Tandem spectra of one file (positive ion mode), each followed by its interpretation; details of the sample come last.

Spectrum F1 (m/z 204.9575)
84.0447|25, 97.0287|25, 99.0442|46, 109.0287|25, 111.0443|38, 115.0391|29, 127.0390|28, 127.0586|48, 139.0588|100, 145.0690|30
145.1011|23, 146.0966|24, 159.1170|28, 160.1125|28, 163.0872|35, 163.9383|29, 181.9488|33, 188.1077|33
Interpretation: Reads as inorganic or metal-containing ion. This scan alone may not settle the call. Estimated probability 0.78. RT 0.6 min.

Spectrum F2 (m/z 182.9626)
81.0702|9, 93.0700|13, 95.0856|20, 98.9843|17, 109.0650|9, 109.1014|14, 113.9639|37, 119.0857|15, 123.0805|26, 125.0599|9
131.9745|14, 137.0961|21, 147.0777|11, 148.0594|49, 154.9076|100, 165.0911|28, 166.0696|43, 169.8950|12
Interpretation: Reads as inorganic or metal-containing ion. This scan alone may not settle the call. Estimated probability 0.78. RT 0.6 min.

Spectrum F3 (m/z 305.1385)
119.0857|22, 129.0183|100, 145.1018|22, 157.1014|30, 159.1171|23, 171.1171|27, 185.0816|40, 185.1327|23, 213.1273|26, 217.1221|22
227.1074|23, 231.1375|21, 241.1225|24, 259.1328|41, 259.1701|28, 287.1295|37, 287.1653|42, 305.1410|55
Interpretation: Losses from the precursor: CH2O2 to 259.1328, CH2O2 + H2O to 241.1225, C2H2O3 to 231.1375. Low-mass fragments fit 171.1171 C13H15+, 159.1171 C12H15+, 157.1014 C12H13+, 145.1018 C11H13+, 129.0183 C5H5O4+, 119.0857 C9H11+. RT 0.2 min.

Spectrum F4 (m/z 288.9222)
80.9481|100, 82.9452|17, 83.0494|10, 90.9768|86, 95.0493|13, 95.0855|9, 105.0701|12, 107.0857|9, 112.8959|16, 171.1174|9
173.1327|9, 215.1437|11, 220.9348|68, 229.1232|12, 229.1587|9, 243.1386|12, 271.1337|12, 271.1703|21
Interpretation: Reads as inorganic or metal-containing ion. This scan alone may not settle the call. Estimated probability 0.78. RT 0.6 min.

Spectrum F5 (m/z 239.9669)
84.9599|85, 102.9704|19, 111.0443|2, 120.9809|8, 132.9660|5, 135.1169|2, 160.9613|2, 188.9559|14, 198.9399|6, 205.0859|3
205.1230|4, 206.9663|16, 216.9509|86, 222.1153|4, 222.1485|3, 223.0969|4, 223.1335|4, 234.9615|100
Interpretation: Reads as inorganic or metal-containing ion. Estimated probability 0.80. RT 0.6 min.

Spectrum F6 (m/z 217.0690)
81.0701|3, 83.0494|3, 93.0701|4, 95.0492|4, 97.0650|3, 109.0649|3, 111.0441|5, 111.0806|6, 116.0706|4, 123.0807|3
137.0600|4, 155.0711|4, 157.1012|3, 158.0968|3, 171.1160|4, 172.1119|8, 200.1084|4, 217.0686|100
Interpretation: Ion formula probably C7H14NaO6+. This scan alone may not settle the call. RT 0.7 min.

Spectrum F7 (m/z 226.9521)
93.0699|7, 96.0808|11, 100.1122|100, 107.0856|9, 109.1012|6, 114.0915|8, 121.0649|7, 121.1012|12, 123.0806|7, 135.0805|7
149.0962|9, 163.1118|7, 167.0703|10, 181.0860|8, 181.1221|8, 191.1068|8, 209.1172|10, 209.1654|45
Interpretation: Probably not a sample metabolite as such: salt cluster ion, C3H3O6Na4+. This scan alone may not settle the call. Estimated probability 0.95. RT 0.6 min.

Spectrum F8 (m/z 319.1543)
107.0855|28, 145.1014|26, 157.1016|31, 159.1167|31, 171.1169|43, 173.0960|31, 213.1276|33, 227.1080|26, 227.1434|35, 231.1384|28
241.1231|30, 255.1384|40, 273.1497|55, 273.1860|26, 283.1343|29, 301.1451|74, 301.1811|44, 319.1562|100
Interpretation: Ion formula C18H23O5+; adduct and structure open. Estimated probability 1.00. RT 0.3 min.
Fragment ions: 107.0855 C8H11+ | 145.1014 C11H13+ | 157.1016 C12H13+ | 159.1167 C12H15+ | 171.1169 C13H15+ | 173.0960 C12H13O+ | 213.1276 C15H17O+ | 227.1434 C16H19O+ (loss of C2H4O4) | 231.1384 C15H19O2+ (loss of C3H4O3) | 241.1231 C16H17O2+ (loss of C2H6O3) | 255.1384 C17H19O2+ (loss of CH2O2 + H2O) | 273.1497 C17H21O3+ (loss of CH2O2) | 319.1562 precursor

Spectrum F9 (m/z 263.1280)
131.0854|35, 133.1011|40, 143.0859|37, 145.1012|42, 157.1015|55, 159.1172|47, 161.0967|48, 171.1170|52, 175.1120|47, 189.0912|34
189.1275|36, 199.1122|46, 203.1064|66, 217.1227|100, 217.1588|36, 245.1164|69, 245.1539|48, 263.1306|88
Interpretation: Losses from the precursor: H2O to 245.1164, CH2O2 to 217.1227, C2H4O2 to 203.1064, CH2O2 + H2O to 199.1122. Low-mass fragments fit 171.1170 C13H15+, 159.1172 C12H15+, 157.1015 C12H13+, 145.1012 C11H13+, 143.0859 C11H11+, 133.1011 C10H13+, 131.0854 C10H11+. RT 0.2 min.

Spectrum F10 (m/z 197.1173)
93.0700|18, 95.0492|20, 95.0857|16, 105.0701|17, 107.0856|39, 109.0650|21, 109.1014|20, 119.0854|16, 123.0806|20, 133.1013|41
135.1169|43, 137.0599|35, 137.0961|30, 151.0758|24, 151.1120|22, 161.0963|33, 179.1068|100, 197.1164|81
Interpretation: [M+H]+ of C11H16O3; probably Loliolide, CC1(C)CC(O)CC2(C)OC(=O)C=C12 or a near isomer. Estimated probability 0.78. RT 0.5 min.
Chance of each structure for C11H16O3 [M+H]+: 0.41 Loliolide, CC1(C)CC(O)CC2(C)OC(=O)C=C12 | 0.59 other
Fragment ions: 93.0700 C7H9+ | 95.0492 C6H7O+ | 95.0857 C7H11+ | 105.0701 C8H9+ (loss of C3H8O3) | 107.0856 C8H11+ (loss of C3H6O3) | 109.0650 C7H9O+ (loss of C4H8O2) | 109.1014 C8H13+ (loss of C3H4O3) | 119.0854 C9H11+ (loss of C2H6O3) | 123.0806 C8H11O+ (loss of C3H6O2) | 133.1013 C10H13+ (loss of CH2O2 + H2O) | 135.1169 C10H15+ (loss of CH2O3) | 137.0599 C8H9O2+ (loss of C3H8O) | 137.0961 C9H13O+ (loss of C2H4O2) | 151.0758 C9H11O2+ (loss of C2H6O) | 151.1120 C10H15O+ (loss of CH2O2) | 161.0963 C11H13O+ (loss of 2 H2O) | 179.1068 C11H15O2+ (loss of H2O) | 197.1164 precursor

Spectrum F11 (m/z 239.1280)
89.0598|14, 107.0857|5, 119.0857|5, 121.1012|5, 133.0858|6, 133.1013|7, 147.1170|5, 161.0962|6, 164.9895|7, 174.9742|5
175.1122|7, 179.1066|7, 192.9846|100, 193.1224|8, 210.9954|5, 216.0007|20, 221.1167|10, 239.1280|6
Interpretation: Likely formula C13H18O4 ([M+H]+, ion C13H19O4+). Some main peaks are unassigned, so the spectrum may be mixed. RT 0.5 min.

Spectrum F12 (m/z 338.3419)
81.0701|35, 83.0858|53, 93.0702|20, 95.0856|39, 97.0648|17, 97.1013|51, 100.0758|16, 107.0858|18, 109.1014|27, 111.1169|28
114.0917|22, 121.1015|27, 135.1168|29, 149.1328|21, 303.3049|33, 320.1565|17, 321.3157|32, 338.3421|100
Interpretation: Likely formula C22H43NO ([M+H]+, ion C22H44NO+). Class: Fatty Acyls. Estimated probability 0.95. RT 0.0 min.
Fragment ions: 81.0701 C6H9+ | 83.0858 C6H11+ | 93.0702 C7H9+ | 95.0856 C7H11+ | 97.0648 C6H9O+ | 97.1013 C7H13+ | 100.0758 C5H10NO+ | 107.0858 C8H11+ | 109.1014 C8H13+ | 111.1169 C8H15+ | 114.0917 C6H12NO+ | 121.1015 C9H13+ | 135.1168 C10H15+ | 149.1328 C11H17+ | 303.3049 C22H39+ (loss of H2O + NH3) | 321.3157 C22H41O+ (loss of NH3) | 338.3421 precursor

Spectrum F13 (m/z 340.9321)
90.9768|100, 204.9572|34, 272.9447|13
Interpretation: Reads as inorganic or metal-containing ion. Estimated probability 0.80. RT 0.6 min.

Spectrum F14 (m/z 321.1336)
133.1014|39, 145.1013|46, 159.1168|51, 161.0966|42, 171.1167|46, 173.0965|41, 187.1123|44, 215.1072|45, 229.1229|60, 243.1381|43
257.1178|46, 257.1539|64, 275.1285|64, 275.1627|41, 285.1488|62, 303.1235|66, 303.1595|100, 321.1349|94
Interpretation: Likely formula C17H20O6 ([M+H]+, ion C17H21O6+). Estimated probability 0.87. RT 0.3 min.
Fragment ions: 133.1014 C10H13+ | 145.1013 C11H13+ | 159.1168 C12H15+ | 161.0966 C11H13O+ | 171.1167 C13H15+ | 173.0965 C12H13O+ | 187.1123 C13H15O+ | 215.1072 C14H15O2+ | 229.1229 C15H17O2+ (loss of C2H4O4) | 243.1381 C16H19O2+ (loss of CH2O4) | 257.1178 C16H17O3+ (loss of CH2O2 + H2O) | 275.1285 C16H19O4+ (loss of CH2O2) | 303.1235 C17H19O5+ (loss of H2O) | 321.1349 precursor

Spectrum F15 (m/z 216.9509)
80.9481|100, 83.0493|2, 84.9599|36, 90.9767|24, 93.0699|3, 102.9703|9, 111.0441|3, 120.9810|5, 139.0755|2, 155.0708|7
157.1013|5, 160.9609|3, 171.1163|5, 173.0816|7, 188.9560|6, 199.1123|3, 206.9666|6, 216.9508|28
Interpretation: Reads as inorganic or metal-containing ion. Estimated probability 0.80. RT 0.6 min.

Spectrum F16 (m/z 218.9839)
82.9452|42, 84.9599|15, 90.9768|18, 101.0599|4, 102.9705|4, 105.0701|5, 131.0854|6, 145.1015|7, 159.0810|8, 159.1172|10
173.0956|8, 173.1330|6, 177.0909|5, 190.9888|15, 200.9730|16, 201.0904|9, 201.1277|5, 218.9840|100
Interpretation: Reads as inorganic or metal-containing ion. This scan alone may not settle the call. Estimated probability 0.78. RT 0.6 min.

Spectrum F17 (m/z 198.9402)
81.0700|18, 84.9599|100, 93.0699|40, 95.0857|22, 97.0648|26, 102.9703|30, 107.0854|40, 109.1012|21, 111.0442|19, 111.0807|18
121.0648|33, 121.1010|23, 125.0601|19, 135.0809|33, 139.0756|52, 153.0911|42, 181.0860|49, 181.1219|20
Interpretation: Reads as inorganic or metal-containing ion. This scan alone may not settle the call. Estimated probability 0.78. RT 0.6 min.

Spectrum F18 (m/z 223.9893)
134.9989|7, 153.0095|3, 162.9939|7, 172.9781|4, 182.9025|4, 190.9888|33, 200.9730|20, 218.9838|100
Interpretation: Reads as metal adduct ion. Estimated probability 0.58. RT 0.6 min.

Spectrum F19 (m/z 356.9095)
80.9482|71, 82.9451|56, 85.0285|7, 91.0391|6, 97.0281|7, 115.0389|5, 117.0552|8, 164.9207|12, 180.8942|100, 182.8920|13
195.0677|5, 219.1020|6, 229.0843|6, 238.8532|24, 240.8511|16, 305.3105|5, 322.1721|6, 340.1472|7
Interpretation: Reads as inorganic or metal-containing ion. Estimated probability 0.80. RT 0.6 min.

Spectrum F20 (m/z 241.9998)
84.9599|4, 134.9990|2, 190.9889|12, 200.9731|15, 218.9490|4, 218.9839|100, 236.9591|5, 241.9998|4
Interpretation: Reads as inorganic or metal-containing ion. Estimated probability 0.80. RT 0.6 min.

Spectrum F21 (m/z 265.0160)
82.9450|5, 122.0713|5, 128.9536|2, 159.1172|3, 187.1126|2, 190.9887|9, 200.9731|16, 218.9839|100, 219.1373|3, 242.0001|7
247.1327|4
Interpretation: Reads as metal adduct ion. Estimated probability 0.66. RT 0.6 min.

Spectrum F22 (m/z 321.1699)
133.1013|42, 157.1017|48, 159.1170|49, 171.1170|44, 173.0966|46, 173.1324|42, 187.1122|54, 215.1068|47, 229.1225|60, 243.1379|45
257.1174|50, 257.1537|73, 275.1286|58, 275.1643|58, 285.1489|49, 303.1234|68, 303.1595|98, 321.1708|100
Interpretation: Likely formula C18H24O5 ([M+H]+, ion C18H25O5+). Estimated probability 0.86. RT 0.3 min.
Fragment ions: 133.1013 C10H13+ | 157.1017 C12H13+ | 159.1170 C12H15+ | 171.1170 C13H15+ | 173.0966 C12H13O+ | 173.1324 C13H17+ | 187.1122 C13H15O+ | 215.1068 C14H15O2+ | 229.1225 C15H17O2+ (loss of C3H8O3) | 243.1379 C16H19O2+ (loss of C2H6O3) | 257.1174 C16H17O3+ (loss of C2H8O2) | 257.1537 C17H21O2+ (loss of CH2O2 + H2O) | 275.1286 C16H19O4+ (loss of C2H6O) | 275.1643 C17H23O3+ (loss of CH2O2) | 285.1489 C18H21O3+ (loss of 2 H2O) | 303.1595 C18H23O4+ (loss of H2O) | 321.1708 precursor

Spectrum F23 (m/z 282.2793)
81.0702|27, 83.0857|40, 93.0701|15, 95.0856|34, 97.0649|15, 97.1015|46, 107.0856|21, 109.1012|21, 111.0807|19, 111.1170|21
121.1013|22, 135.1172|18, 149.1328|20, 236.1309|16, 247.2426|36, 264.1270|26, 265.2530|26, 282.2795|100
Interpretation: Tentatively the lipid FA 18:1 amide (C18H35NO, [M+H]+). Estimated probability 0.61. RT 0.3 min.
Fragment ions: 81.0702 C6H9+ | 83.0857 C6H11+ | 93.0701 C7H9+ | 95.0856 C7H11+ | 97.0649 C6H9O+ | 97.1015 C7H13+ | 107.0856 C8H11+ | 109.1012 C8H13+ | 111.0807 C7H11O+ | 111.1170 C8H15+ | 121.1013 C9H13+ | 135.1172 C10H15+ | 149.1328 C11H17+ | 247.2426 C18H31+ (loss of H2O + NH3) | 265.2530 C18H33O+ (loss of NH3) | 282.2795 precursor

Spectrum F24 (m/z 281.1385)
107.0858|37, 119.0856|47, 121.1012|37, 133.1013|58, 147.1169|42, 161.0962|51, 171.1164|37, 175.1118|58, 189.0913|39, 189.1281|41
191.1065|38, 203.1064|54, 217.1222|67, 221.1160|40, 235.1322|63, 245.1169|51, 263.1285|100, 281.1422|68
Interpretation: Losses from the precursor: H2O to 263.1285, 2 H2O to 245.1169, CH2O2 to 235.1322, CH2O2 + H2O to 217.1222. Low-mass fragments fit 147.1169 C11H15+, 133.1013 C10H13+, 121.1012 C9H13+, 119.0856 C9H11+, 107.0858 C8H11+. RT 0.2 min.

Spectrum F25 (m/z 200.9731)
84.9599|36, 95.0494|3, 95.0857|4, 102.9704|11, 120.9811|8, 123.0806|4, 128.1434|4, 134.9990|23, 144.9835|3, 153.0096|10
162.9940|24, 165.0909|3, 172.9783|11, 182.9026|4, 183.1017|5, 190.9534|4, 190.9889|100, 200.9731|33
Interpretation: Probably not a sample metabolite as such: calcium adduct ion, CaC8H3NO3+. Estimated probability 0.93. RT 0.6 min.

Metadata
Source given for the study: environmental samples
Mass spectrometer: Q Exactive
Study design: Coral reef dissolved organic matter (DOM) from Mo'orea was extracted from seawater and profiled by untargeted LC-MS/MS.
Setting: coral reef, Mo'orea
Material: seawater DOM (PPL extract)
Method: Q Exactive LC-MS/MS, PPL extract
Project: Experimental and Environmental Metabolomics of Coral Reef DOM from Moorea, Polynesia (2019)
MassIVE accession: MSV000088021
